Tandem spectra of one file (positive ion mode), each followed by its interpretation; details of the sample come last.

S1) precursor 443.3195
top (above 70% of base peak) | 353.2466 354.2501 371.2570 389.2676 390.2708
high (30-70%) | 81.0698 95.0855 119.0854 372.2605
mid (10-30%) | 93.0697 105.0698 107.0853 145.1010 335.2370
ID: C24H44NO6+; most likely C24H40O6 as [M+NH4]+. No structure assigned. Class: Steroids and steroid derivatives. The selected precursor is its M+1 isotope peak. Retention time: 325 s.

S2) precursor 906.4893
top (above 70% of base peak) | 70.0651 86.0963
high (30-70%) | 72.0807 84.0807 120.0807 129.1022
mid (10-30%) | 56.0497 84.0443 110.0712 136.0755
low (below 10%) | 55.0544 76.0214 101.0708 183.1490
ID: Small ions: 136.0755 C8H10NO+, 129.1022 C6H13N2O+, 120.0807 C8H10N+, 110.0712 C5H8N3+, 101.0708 C4H9N2O+, 86.0963 C5H12N+, 84.0807 C5H10N+, 84.0443 C4H6NO+, 72.0807 C4H10N+, 70.0651 C4H8N+, 56.0497 C3H6N+, 55.0544 C4H7+. Retention time: 325 s.

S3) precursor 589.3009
top (above 70% of base peak) | 346.1907 [C22H24N3O+] 464.2169 [C26H30N3O5+] 589.3011 [C33H41N4O6+ precursor]
high (30-70%) | 333.1824 [C21H23N3O+•] 465.2233
mid (10-30%) | 299.1392 [C17H19N2O3+] 318.1598 [C20H20N3O+] 348.2062 [C22H26N3O+] 406.2122 [C24H28N3O3+]
low (below 10%) | 91.0699 211.1227 [C14H15N2+] 405.2049 [C26H29O4+] 466.2305 536.3052
ID: C33H41N4O6+; most likely C33H40N4O6 as [M+H]+. No structure assigned. Class: Tetrapyrroles and derivatives. Retention time: 325 s.
Chance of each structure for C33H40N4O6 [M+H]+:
0.10 CC=C1C(=CC2=NC(=Cc3[nH]c(CC4NC(=O)C(CC)=C4C)c(C)c3CCC(=O)O)C(CCC(=O)O)=C2C)NC(=O)C1C (in silico)
0.90 other

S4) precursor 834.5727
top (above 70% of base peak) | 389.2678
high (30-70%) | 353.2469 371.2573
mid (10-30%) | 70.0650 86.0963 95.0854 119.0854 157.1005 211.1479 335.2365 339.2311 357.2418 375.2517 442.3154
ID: Small ions: 157.1005 C12H13+, 119.0854 C9H11+, 95.0854 C7H11+, 86.0963 C5H12N+, 70.0650 C4H8N+. Retention time: 326 s.

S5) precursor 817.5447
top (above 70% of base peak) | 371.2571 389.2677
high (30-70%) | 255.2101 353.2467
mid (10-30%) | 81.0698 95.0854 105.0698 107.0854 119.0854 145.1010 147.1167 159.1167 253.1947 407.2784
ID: Small ions: 159.1167 C12H15+, 147.1167 C11H15+, 145.1010 C11H13+, 119.0854 C9H11+, 107.0854 C8H11+, 105.0698 C8H9+, 95.0854 C7H11+, 81.0698 C6H9+. Retention time: 327 s.

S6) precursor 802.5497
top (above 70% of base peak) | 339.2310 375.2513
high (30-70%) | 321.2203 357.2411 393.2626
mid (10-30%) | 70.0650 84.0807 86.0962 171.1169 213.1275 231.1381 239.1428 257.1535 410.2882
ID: Small ions: 171.1169 C13H15+, 86.0962 C5H12N+, 84.0807 C5H10N+, 70.0650 C4H8N+. Retention time: 327 s.

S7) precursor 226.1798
top (above 70% of base peak) | 226.1800 [C13H24NO2+ precursor]
high (30-70%) | 81.0698 [C6H9+] 117.9796 180.1744 [C12H22N+ loss of CH2O2]
mid (10-30%) | 55.0545 [C4H7+] 57.0700 [C4H9+] 69.0699 [C5H9+] 83.0854 [C6H11+] 95.0854 [C7H11+] 97.1011 [C7H13+] 107.0855 [C8H11+] 116.9718 161.9693 163.1479 [C12H19+ loss of CH5NO2]
ID: Ion formula probably C13H24NO2+. Retention time: 327 s.
Chance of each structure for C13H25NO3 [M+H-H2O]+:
0.11 13-amino-13-oxotridecanoic acid, NC(=O)CCCCCCCCCCCC(=O)O (in silico)
0.89 other

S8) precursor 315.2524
top (above 70% of base peak) | 279.2314 [C18H31O2+ loss of 2 H2O]
high (30-70%) | 67.0542 [C5H7+] 81.0698 [C6H9+] 95.0854 [C7H11+] 109.1011 [C8H13+]
mid (10-30%) | 55.0544 [C4H7+] 69.0699 [C5H9+] 79.0541 [C6H7+] 93.0698 [C7H9+] 107.0854 [C8H11+] 121.1011 [C9H13+] 123.1168 [C9H15+] 261.2209 [C18H29O+ loss of 3 H2O] 297.2424 [C18H33O3+ loss of H2O]
ID: A weak lead: FA 18:1;O2, C18H34O4, [M+H]+. Retention time: 329 s.

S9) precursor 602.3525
top (above 70% of base peak) | 531.2944 [C30H43O8+ loss of H9NO3]
high (30-70%) | 337.2522 513.2842 [C30H41O7+ loss of H11NO4] 549.3046 [C30H45O9+ loss of 2 H2O + NH3]
mid (10-30%) | 81.0698 [C6H9+] 93.0698 [C7H9+] 95.0854 [C7H11+] 105.0697 [C8H9+] 107.0853 [C8H11+] 159.1165 [C12H15+] 209.1323 [C16H17+] 213.1631 [C16H21+] 319.2405 [C24H31+] 355.2621
ID: Tentatively choloyl-24-O-(beta-glucuronate), CC(CCC(=O)OC1OC(C(=O)O)C(O)C(O)C1O)C1CCC2C3C(O)CC4CC(O)CCC4(C)C3CC(O)C12C or a related isomer (C30H48O11, [M+NH4]+). Class: Steroids and steroid derivatives. Retention time: 329 s.
Chance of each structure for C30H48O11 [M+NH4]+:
0.16 choloyl-24-O-(beta-glucuronate), CC(CCC(=O)OC1OC(C(=O)O)C(O)C(O)C1O)C1CCC2C3C(O)CC4CC(O)CCC4(C)C3CC(O)C12C
0.05 Cholic acid glucuronide, CC(CCC(=O)O)C1CCC2C3C(O)CC4CC(OC5OC(C(=O)O)C(O)C(O)C5O)CCC4(C)C3CC(O)C12C
0.79 other

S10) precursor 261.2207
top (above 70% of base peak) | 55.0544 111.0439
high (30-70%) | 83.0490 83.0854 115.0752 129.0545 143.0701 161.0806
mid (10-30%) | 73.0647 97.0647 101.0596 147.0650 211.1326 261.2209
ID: Ion formula probably C18H29O+. Some main peaks are unassigned, so the spectrum may be mixed. Retention time: 329 s.

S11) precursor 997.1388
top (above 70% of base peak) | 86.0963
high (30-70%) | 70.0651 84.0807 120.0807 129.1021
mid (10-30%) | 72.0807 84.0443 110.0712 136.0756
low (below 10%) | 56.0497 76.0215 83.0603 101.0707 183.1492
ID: Small ions: 136.0756 C8H10NO+, 129.1021 C6H13N2O+, 120.0807 C8H10N+, 110.0712 C5H8N3+, 101.0707 C4H9N2O+, 86.0963 C5H12N+, 84.0807 C5H10N+, 84.0443 C4H6NO+, 83.0603 C4H7N2+, 72.0807 C4H10N+, 70.0651 C4H8N+, 56.0497 C3H6N+. Retention time: 330 s.

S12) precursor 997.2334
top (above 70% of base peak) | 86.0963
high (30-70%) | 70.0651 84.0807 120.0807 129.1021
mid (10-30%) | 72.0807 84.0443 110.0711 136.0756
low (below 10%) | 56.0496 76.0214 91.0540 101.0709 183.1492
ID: Small ions: 136.0756 C8H10NO+, 129.1021 C6H13N2O+, 120.0807 C8H10N+, 110.0711 C5H8N3+, 101.0709 C4H9N2O+, 91.0540 C7H7+, 86.0963 C5H12N+, 84.0807 C5H10N+, 84.0443 C4H6NO+, 72.0807 C4H10N+, 70.0651 C4H8N+, 56.0496 C3H6N+. Retention time: 330 s.

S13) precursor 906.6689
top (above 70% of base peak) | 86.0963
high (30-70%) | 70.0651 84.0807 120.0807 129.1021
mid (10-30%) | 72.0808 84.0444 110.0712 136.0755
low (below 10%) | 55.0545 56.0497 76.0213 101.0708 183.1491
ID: Small ions: 136.0755 C8H10NO+, 129.1021 C6H13N2O+, 120.0807 C8H10N+, 110.0712 C5H8N3+, 101.0708 C4H9N2O+, 86.0963 C5H12N+, 84.0807 C5H10N+, 84.0444 C4H6NO+, 72.0808 C4H10N+, 70.0651 C4H8N+, 56.0497 C3H6N+, 55.0545 C4H7+. Retention time: 330 s.

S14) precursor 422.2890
top (above 70% of base peak) | 369.2412 [C24H33O3+ loss of 2 H2O + NH3] 387.2522 [C24H35O4+ loss of H2O + NH3]
high (30-70%) | 81.0698 [C6H9+] 305.2254 [C23H29+] 323.2363 [C23H31O+ loss of CH9NO4] 351.2308 [C24H31O2+ loss of H9NO3] 405.2635 [C24H37O5+ loss of NH3]
mid (10-30%) | 55.0544 [C4H7+] 67.0543 [C5H7+] 93.0697 [C7H9+] 95.0855 [C7H11+] 107.0854 [C8H11+] 195.1174 [C15H15+] 277.2155 [C18H29O2+]
ID: Tentatively 3a-7,12-diketo-cholanic-acid, CC(CCC(=O)O)C1CCC2C3C(=O)CC4CC(O)CCC4(C)C3CC(=O)C12C or a related isomer (C24H36O5, [M+NH4]+). Retention time: 331 s.
Chance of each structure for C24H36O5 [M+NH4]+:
0.31 3a-7,12-diketo-cholanic-acid, CC(CCC(=O)O)C1CCC2C3C(=O)CC4CC(O)CCC4(C)C3CC(=O)C12C
0.05 3alpha-Hydroxy-1,7-dioxo-5beta-cholan-24-oic Acid, CC(CCC(=O)O)C1CCC2C3C(=O)CC4CC(O)CC(=O)C4(C)C3CCC12C
0.03 CC(CCC(=O)O)C1CCC2C3CC(=O)C4CC(=O)CCC4(C)C3CC(O)C12C
0.61 other

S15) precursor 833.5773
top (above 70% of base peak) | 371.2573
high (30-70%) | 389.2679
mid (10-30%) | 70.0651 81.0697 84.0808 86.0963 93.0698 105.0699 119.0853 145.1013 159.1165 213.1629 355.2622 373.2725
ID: Small ions: 159.1165 C12H15+, 145.1013 C11H13+, 119.0853 C9H11+, 105.0699 C8H9+, 93.0698 C7H9+, 86.0963 C5H12N+, 84.0808 C5H10N+, 81.0697 C6H9+, 70.0651 C4H8N+. Retention time: 331 s.

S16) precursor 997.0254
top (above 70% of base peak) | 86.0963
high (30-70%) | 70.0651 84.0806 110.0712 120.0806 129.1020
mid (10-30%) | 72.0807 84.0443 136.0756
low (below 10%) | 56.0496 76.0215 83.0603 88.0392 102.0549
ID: Small ions: 136.0756 C8H10NO+, 129.1020 C6H13N2O+, 120.0806 C8H10N+, 110.0712 C5H8N3+, 102.0549 C4H8NO2+, 88.0392 C3H6NO2+, 86.0963 C5H12N+, 84.0806 C5H10N+, 84.0443 C4H6NO+, 83.0603 C4H7N2+, 72.0807 C4H10N+, 70.0651 C4H8N+, 56.0496 C3H6N+. Retention time: 331 s.

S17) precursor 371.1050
top (above 70% of base peak) | 228.0474 [C13H10NOS+]
mid (10-30%) | 70.0651 [C4H8N+] 81.0698 [C6H9+] 93.0698 [C7H9+] 95.0855 [C7H11+] 105.0698 [C8H9+] 107.0854 [C8H11+] 116.0705 [C5H10NO2+] 119.0854 [C9H11+] 145.1010 [C11H13+] 159.1167 [C12H15+] 213.1636 274.0527 [C14H12NO3S+ loss of C5H7NO] 371.1052 [C19H19N2O4S+ precursor]
ID: Ion formula probably C19H19N2O4S+. Retention time: 332 s.

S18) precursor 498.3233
top (above 70% of base peak) | 108.0477 [C3H10NOS+] 444.2926 [C27H42NO2S+ loss of 3 H2O]
high (30-70%) | 98.0600 [C5H8NO+] 337.2516 [C24H33O+] 380.2942 [C26H38NO+] 462.3034 [C27H44NO3S+ loss of 2 H2O]
mid (10-30%) | 119.0853 [C9H11+] 145.1011 [C11H13+] 199.1324 [C11H19O3+] 209.1320 [C16H17+] 319.2420 [C24H31+] 398.3041 [C26H40NO2+] 480.3150 [C27H46NO4S+ loss of H2O] 498.3292 [C27H48NO5S+ precursor]
ID: Tentatively CC(CCC(=O)NCCS(C)=O)C1CCC2C3C(O)CC4CC(O)CCC4(C)C3CC(O)C12C (C27H47NO5S, [M+H]+). Class: Steroids and steroid derivatives. Retention time: 333 s.
Chance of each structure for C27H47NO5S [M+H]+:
0.59 CC(CCC(=O)NCCS(C)=O)C1CCC2C3C(O)CC4CC(O)CCC4(C)C3CC(O)C12C
0.41 other

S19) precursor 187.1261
top (above 70% of base peak) | 88.0215 [C3H6NS+ loss of C6H13N]
high (30-70%) | 187.1262 [C9H19N2S+ precursor]
mid (10-30%) | 55.0544 [C4H7+] 83.0854 [C6H11+] 118.9673 119.9751
low (below 10%) | 57.0701 60.9383 91.0629 123.0803 130.1586 134.9622 142.0685 163.9647
ID: Likely 3-cyclohexyl-1,1-dimethylthiourea, CN(C)C(=S)NC1CCCCC1 (C9H18N2S, [M+H]+). Class: Thioureas. Retention time: 333 s.
Chance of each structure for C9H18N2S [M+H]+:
0.74 3-cyclohexyl-1,1-dimethylthiourea, CN(C)C(=S)NC1CCCCC1
0.26 other

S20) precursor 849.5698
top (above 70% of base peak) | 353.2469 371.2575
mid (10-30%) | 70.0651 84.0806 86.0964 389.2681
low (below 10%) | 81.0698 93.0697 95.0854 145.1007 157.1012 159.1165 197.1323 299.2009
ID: Small ions: 159.1165 C12H15+, 157.1012 C12H13+, 145.1007 C11H13+, 95.0854 C7H11+, 93.0697 C7H9+, 86.0964 C5H12N+, 84.0806 C5H10N+, 81.0698 C6H9+, 70.0651 C4H8N+. Retention time: 335 s.

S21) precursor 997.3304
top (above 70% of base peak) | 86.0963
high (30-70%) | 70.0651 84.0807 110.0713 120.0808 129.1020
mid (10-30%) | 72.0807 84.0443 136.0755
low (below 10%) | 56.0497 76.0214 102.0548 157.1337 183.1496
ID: Small ions: 157.1337 C8H17N2O+, 136.0755 C8H10NO+, 129.1020 C6H13N2O+, 120.0808 C8H10N+, 110.0713 C5H8N3+, 102.0548 C4H8NO2+, 86.0963 C5H12N+, 84.0807 C5H10N+, 84.0443 C4H6NO+, 72.0807 C4H10N+, 70.0651 C4H8N+, 56.0497 C3H6N+. Retention time: 336 s.

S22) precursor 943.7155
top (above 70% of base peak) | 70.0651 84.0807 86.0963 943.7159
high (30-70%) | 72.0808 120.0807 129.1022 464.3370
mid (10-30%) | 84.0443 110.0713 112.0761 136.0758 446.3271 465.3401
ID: Small ions: 136.0758 C8H10NO+, 129.1022 C6H13N2O+, 120.0807 C8H10N+, 112.0761 C6H10NO+, 110.0713 C5H8N3+, 86.0963 C5H12N+, 84.0807 C5H10N+, 84.0443 C4H6NO+, 72.0808 C4H10N+, 70.0651 C4H8N+. Retention time: 337 s.

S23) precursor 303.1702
top (above 70% of base peak) | 180.1018 [C10H14NO2+] 303.1696 [C17H23N2O3+ precursor]
high (30-70%) | 124.0757 [C7H10NO+] 243.1488 [C15H19N2O+ loss of C2H4O2]
mid (10-30%) | 120.0807 [C8H10N+]
low (below 10%) | 121.0885 138.0916 [C8H12NO+] 148.0754 [C9H10NO+] 166.0859 [C9H12NO2+] 215.1174 [C13H15N2O+ loss of C4H8O2] 215.1540 [C14H19N2+ loss of C3H4O3] 228.1245 230.1425 244.1528
ID: Tentatively CCC1=C(C)C(=O)NC1=Cc1[nH]c(C)c(CCC(=O)O)c1C or a related isomer (C17H22N2O3, [M+H]+). Retention time: 338 s.
Chance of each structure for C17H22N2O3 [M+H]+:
0.36 CCC1=C(C)C(=O)NC1=Cc1[nH]c(C)c(CCC(=O)O)c1C
0.03 CCC1=C(CC)C(=Cc2[nH]cc(CCC(=O)O)c2C)NC1=O
0.61 other

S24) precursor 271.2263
top (above 70% of base peak) | 69.0699 [C5H9+] 81.0698 [C6H9+] 95.0854 [C7H11+]
high (30-70%) | 55.0545 [C4H7+] 67.0543 [C5H7+] 83.0854 [C6H11+] 93.0700 [C7H9+] 97.1011 [C7H13+] 109.1012 [C8H13+] 111.1168 [C8H15+] 121.1009 [C9H13+] 135.1167 [C10H15+] 217.1944 [C16H25+ loss of 3 H2O] 235.2051 [C16H27O+ loss of 2 H2O]
ID: Composition C16H31O3+; not identified further. Class: Fatty Acyls. Retention time: 340 s.

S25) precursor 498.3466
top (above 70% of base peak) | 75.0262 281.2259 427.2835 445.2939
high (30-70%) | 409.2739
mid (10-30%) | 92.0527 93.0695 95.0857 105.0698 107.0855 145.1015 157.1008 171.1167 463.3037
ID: Small ions: 171.1167 C13H15+, 157.1008 C12H13+, 145.1015 C11H13+, 107.0855 C8H11+, 105.0698 C8H9+, 95.0857 C7H11+, 93.0695 C7H9+. Retention time: 340 s.

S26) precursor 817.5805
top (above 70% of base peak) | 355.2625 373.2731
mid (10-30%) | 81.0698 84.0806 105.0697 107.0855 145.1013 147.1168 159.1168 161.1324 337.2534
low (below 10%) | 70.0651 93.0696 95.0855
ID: Small ions: 161.1324 C12H17+, 159.1168 C12H15+, 147.1168 C11H15+, 145.1013 C11H13+, 107.0855 C8H11+, 105.0697 C8H9+, 95.0855 C7H11+, 93.0696 C7H9+, 84.0806 C5H10N+, 81.0698 C6H9+, 70.0651 C4H8N+. Retention time: 342 s.

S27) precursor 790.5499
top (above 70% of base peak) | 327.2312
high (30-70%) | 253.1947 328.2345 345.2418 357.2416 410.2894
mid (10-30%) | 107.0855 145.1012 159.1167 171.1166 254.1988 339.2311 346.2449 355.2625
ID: Ion formula probably C46H77O10+. The selected precursor is its M+1 isotope peak. Retention time: 342 s.

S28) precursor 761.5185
top (above 70% of base peak) | 327.2314 [C22H31O2+]
high (30-70%) | 253.1948 [C19H25+] 345.2418 [C22H33O3+]
mid (10-30%) | 145.1011 [C11H13+] 159.1167 [C12H15+]
low (below 10%) | 105.0699 [C8H9+] 107.0854 [C8H11+] 143.0856 [C11H11+] 147.1169 [C11H15+] 157.1015 [C12H13+] 171.1167 [C13H15+] 239.1790 [C18H23+] 254.2018 363.2524 [C22H35O4+]
ID: Ion formula probably C44H73O10+. Retention time: 343 s.
Chance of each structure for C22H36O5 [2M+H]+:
0.30 Bisnorcholic acid, CC(C(=O)O)C1CCC2C3C(O)CC4CC(O)CCC4(C)C3CC(O)C12C
0.13 Dinoravicholic acid, CC(C(=O)O)C1C(O)CC2C3C(O)CC4CC(O)CCC4(C)C3CCC21C
0.04 Dinorhyocholic acid, CC(C(=O)O)C1CCC2C3C(O)C(O)C4CC(O)CCC4(C)C3CCC12C
0.53 other

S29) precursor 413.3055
top (above 70% of base peak) | 341.2469 [C23H33O2+ loss of C4H8O] 342.2502
high (30-70%) | 359.2573 [C23H35O3+ loss of C4H6] 360.2608 413.3046 [C27H41O3+ precursor]
mid (10-30%) | 81.0698 [C6H9+] 93.0698 [C7H9+] 95.0854 [C7H11+] 105.0698 [C8H9+] 107.0855 [C8H11+] 119.0855 [C9H11+] 145.1012 [C11H13+] 159.1167 [C12H15+] 171.1166 [C13H15+]
ID: Ion formula probably C27H41O3+. Retention time: 344 s.

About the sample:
Sample origin: Mus musculus
MS platform: Q Exactive
Material: cecum
Extract: 70% methanol
Data set: BAAT knockout mouse metabolome
Accession: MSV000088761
